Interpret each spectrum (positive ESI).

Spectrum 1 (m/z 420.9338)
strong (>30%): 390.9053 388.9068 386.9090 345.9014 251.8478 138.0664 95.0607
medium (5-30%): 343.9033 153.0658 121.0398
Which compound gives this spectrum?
Neutral losses: CH4O to 388.9068, C2H5NO2 to 345.9014. Low-mass fragments fit 153.0658 C7H9N2O2+, 95.0607 C5H7N2+. No formula scored well. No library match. Elutes at 6.1 min.

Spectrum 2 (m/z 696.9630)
strong (>30%): 696.9625 [C22H24Br3N10O2+ precursor] 148.0867 [C8H10N3+]
medium (5-30%): 450.1183 448.1202 277.1883 [C12H21N8+] 260.1617 [C12H18N7+] 248.1617 [C11H18N7+] 218.1397 [C11H16N5+] 177.1133 160.0867 [C9H10N3+]
Which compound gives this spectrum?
C22H24Br3N10O2+; most likely C22H23Br3N10O2 as [M+H]+. No structure assigned. (p = 0.76). Elutes at 6.0 min.
Chance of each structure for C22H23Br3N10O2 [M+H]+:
  bromoageliferin, N=c1[nH]cc(C2c3[nH]c(=N)[nH]c3CC(CNC(=O)c3cc(Br)c[nH]3)C2CNC(=O)c2cc(Br)c(Br)[nH]2)[nH]1 (40%)
  N=c1[nH]cc(C2C(CNC(=O)c3cc(Br)c[nH]3)C(CNC(=O)c3cc(Br)c(Br)[nH]3)C2c2c[nH]c(=N)[nH]2)[nH]1 (8%)
  N=c1[nH]cc(C2c3[nH]c(=N)[nH]c3CC(CNC(=O)c3cc(Br)c(Br)[nH]3)C2CNC(=O)c2cc(Br)c[nH]2)[nH]1 (in silico) (5%)
  something else (47%)

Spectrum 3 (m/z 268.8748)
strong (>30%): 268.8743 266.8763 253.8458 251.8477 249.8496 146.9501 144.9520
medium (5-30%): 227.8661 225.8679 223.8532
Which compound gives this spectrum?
Reads as inorganic or metal-containing ion. (p = 0.80). Elutes at 5.6 min.

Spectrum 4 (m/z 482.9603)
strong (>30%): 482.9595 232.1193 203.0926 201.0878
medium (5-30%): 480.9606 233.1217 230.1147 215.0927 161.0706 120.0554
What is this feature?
Low-mass fragments fit 120.0554 C6H6N3+. No formula scored well. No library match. Elutes at 5.5 min.

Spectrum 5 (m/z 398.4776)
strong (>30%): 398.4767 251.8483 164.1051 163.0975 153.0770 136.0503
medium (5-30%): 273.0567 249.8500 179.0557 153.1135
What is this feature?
Low-mass fragments fit 163.0975 C8H11N4+. No formula scored well. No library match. Elutes at 5.6 min.

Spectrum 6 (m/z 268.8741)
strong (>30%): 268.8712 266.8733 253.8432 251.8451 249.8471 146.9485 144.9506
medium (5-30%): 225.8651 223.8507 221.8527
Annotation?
Reads as inorganic or metal-containing ion. (p = 0.80). Elutes at 5.8 min.

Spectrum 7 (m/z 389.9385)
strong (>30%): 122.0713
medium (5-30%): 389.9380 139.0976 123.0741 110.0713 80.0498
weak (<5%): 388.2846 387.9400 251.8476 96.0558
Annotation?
Reads as inorganic or metal-containing ion. A better scan would help confirm this. (p = 0.78). Elutes at 5.6 min.

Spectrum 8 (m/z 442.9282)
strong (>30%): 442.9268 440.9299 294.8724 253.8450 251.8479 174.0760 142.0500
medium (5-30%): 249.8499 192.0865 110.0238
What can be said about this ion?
Low-mass fragments fit 142.0500 C6H8NO3+, 110.0238 C5H4NO2+. No formula scored well. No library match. Elutes at 5.5 min.

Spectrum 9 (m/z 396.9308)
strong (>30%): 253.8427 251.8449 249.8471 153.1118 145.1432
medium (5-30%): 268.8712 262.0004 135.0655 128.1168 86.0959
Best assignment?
Low-mass fragments fit 86.0959 C5H12N+. No formula scored well. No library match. Elutes at 5.8 min.

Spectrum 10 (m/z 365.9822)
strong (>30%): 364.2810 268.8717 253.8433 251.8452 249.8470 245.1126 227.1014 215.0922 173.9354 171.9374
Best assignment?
No formula scored well. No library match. Elutes at 5.8 min.

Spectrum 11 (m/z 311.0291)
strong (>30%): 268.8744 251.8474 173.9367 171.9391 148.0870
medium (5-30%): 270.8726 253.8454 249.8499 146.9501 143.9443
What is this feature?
Reads as inorganic or metal-containing ion. (p = 0.80). Elutes at 5.8 min.

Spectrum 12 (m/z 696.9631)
strong (>30%): 696.9619 [C22H24Br3N10O2+ precursor] 148.0867 [C8H10N3+]
medium (5-30%): 450.1180 448.1199 277.1878 [C12H21N8+] 260.1614 [C12H18N7+] 248.1614 [C11H18N7+] 231.1348 [C11H15N6+] 177.1131 160.0866 [C9H10N3+]
Annotation?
C22H24Br3N10O2+; most likely C22H23Br3N10O2 as [M+H]+. No structure assigned. (p = 0.76). Elutes at 6.0 min.
Chance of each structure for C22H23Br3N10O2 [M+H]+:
  bromoageliferin, N=c1[nH]cc(C2c3[nH]c(=N)[nH]c3CC(CNC(=O)c3cc(Br)c[nH]3)C2CNC(=O)c2cc(Br)c(Br)[nH]2)[nH]1 (40%)
  N=c1[nH]cc(C2C(CNC(=O)c3cc(Br)c[nH]3)C(CNC(=O)c3cc(Br)c(Br)[nH]3)C2c2c[nH]c(=N)[nH]2)[nH]1 (8%)
  N=c1[nH]cc(C2c3[nH]c(=N)[nH]c3CC(CNC(=O)c3cc(Br)c(Br)[nH]3)C2CNC(=O)c2cc(Br)c[nH]2)[nH]1 (in silico) (5%)
  something else (47%)

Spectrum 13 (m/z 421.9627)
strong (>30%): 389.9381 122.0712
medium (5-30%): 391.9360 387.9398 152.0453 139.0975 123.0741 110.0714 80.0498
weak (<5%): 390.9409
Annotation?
Neutral losses: CH4O to 389.9381. Low-mass fragments fit 139.0975 C6H11N4+, 80.0498 C5H6N+. No formula scored well. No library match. Elutes at 5.5 min.

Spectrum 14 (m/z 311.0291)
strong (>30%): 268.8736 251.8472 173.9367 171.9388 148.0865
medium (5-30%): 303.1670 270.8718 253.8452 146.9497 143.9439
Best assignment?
Reads as inorganic or metal-containing ion. (p = 0.80). Elutes at 5.8 min.

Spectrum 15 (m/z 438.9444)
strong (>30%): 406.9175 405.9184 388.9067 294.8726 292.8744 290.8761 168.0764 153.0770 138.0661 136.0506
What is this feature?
Reads as inorganic or metal-containing ion. (p = 0.80). Elutes at 5.8 min.

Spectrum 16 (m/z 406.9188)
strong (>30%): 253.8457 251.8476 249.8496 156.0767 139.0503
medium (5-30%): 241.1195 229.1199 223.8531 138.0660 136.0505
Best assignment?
Low-mass fragments fit 139.0503 C6H7N2O2+, 138.0660 C6H8N3O+. No formula scored well. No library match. Elutes at 6.2 min.

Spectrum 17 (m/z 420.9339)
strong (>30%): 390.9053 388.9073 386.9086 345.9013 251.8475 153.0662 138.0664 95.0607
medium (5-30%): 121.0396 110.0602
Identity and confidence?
Neutral losses: CH4O to 388.9073, C2H5NO2 to 345.9013. Low-mass fragments fit 110.0602 C6H8NO+, 95.0607 C5H7N2+. No formula scored well. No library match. Elutes at 6.1 min.

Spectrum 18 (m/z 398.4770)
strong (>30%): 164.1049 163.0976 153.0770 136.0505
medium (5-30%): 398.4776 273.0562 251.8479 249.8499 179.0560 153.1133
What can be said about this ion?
Low-mass fragments fit 153.1133 C7H13N4+. No formula scored well. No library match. Elutes at 5.6 min.

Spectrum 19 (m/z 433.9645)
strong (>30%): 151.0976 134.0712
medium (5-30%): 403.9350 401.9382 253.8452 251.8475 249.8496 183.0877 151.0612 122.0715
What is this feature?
Neutral losses: CH4O to 401.9382. Low-mass fragments fit 151.0976 C7H11N4+, 151.0612 C6H7N4O+. No formula scored well. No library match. Elutes at 5.9 min.

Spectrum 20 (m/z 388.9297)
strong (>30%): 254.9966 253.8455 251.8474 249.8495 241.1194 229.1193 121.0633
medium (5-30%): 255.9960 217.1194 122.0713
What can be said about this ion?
No formula scored well. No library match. Elutes at 6.0 min.

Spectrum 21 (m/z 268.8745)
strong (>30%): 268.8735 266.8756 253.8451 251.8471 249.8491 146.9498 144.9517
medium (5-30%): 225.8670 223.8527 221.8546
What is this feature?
Reads as inorganic or metal-containing ion. (p = 0.80). Elutes at 5.8 min.

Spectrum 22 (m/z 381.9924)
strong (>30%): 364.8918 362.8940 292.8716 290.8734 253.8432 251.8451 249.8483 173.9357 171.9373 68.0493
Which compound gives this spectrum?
Reads as inorganic or metal-containing ion. (p = 0.80). Elutes at 5.8 min.

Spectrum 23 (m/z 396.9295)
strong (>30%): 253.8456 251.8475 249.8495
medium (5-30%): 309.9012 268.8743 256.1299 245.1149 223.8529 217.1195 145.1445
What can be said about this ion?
Low-mass fragments fit 145.1445 C6H17N4+. No formula scored well. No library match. Elutes at 5.8 min.

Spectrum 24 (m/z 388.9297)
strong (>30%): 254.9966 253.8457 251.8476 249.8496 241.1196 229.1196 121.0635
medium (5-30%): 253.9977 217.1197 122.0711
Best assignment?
Low-mass fragments fit 122.0711 C6H8N3+. No formula scored well. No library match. Elutes at 6.0 min.

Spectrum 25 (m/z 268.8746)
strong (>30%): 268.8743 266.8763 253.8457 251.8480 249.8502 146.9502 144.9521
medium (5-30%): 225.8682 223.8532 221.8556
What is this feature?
Reads as inorganic or metal-containing ion. (p = 0.80). Elutes at 5.6 min.

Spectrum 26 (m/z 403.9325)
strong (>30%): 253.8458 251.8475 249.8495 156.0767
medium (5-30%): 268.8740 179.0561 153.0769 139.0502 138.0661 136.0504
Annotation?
Low-mass fragments fit 139.0502 C6H7N2O2+. No formula scored well. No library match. Elutes at 6.2 min.

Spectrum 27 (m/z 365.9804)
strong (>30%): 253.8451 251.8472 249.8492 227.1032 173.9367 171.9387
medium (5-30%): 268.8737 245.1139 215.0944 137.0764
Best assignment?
No formula scored well. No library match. Elutes at 5.9 min.

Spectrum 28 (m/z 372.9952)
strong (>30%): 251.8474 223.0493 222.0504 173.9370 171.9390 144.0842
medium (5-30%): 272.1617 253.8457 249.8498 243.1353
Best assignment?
No formula scored well. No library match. Elutes at 5.9 min.

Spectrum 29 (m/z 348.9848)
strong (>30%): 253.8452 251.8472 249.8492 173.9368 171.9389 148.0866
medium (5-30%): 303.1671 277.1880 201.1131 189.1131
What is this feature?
Low-mass fragments fit 148.0866 C8H10N3+. No formula scored well. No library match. Elutes at 6.0 min.

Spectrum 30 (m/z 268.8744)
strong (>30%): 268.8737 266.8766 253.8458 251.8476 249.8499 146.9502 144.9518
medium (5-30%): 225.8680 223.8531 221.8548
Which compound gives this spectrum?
Reads as inorganic or metal-containing ion. (p = 0.80). Elutes at 5.6 min.

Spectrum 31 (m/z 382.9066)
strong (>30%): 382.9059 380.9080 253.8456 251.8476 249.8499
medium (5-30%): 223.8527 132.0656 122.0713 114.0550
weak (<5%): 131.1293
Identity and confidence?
Reads as inorganic or metal-containing ion. (p = 0.80). Elutes at 5.5 min.

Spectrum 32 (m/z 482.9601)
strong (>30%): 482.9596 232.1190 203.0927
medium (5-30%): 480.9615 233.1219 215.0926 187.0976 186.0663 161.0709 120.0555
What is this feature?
No formula scored well. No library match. Elutes at 5.6 min.

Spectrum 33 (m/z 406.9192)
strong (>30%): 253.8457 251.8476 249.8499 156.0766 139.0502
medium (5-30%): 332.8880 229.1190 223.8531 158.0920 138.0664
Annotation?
Low-mass fragments fit 158.0920 C6H12N3O2+, 139.0502 C6H7N2O2+. No formula scored well. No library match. Elutes at 6.1 min.

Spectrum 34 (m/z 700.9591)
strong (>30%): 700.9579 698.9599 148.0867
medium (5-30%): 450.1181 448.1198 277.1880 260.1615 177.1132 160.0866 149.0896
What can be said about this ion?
Low-mass fragments fit 160.0866 C9H10N3+, 148.0867 C8H10N3+. No formula scored well. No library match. Elutes at 6.0 min.

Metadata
Species: Agelas (sponge)
Sample metadata: method: C18 reversed phase, positive ESI, Bruker ImpactII Qq-TOF; extract: dichloromethane-methanol (1:1); setting: Solomon Islands; material: frozen sponge tissue
Study: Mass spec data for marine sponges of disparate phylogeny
